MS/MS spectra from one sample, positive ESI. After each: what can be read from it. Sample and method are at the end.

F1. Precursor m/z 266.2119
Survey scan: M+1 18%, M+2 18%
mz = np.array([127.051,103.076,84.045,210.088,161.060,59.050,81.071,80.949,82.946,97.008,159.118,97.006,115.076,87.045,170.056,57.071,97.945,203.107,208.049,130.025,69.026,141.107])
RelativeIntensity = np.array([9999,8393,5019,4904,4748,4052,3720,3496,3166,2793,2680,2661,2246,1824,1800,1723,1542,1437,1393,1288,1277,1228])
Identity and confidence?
Fragments with one fitting formula: 115.076 C6H11O2+, 103.076 C5H11O2+, 87.045 C4H7O2+, 84.045 C4H6NO+. Possible markers: 84.045 (glutamate or glutamine fragment). No formula scored well. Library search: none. Retention 90 s. Energy setting: 27.5.

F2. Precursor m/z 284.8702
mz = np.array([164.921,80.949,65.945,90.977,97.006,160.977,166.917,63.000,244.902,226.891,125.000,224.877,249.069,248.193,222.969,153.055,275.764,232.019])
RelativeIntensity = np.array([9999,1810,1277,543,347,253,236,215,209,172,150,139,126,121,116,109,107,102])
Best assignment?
Likely inorganic or metal-containing ion. Confidence 0.80. The spectrum may be mixed. Retention 90 s. Energy setting: 27.5.

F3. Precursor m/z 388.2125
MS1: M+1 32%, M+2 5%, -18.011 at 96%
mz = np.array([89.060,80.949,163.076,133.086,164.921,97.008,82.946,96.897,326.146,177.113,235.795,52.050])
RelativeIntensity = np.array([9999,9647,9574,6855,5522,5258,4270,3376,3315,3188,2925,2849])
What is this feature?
Best ion formula, uncertain: C22H30NO5+. This spectrum alone may not be enough to confirm it. Some main peaks are unassigned, so the spectrum may be mixed. Retention 91 s. Energy setting: 27.5.

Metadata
Organism or sample type: Homo sapiens
Acquired on: Thermo Q Exactive Orbitrap
Time: day 6
Material: Adipocyte spheroids
Method: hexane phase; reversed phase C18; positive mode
Treatment: adipogenic differentiation cocktail
Strain: TERT-hWA
Extract: hexane phase
Project: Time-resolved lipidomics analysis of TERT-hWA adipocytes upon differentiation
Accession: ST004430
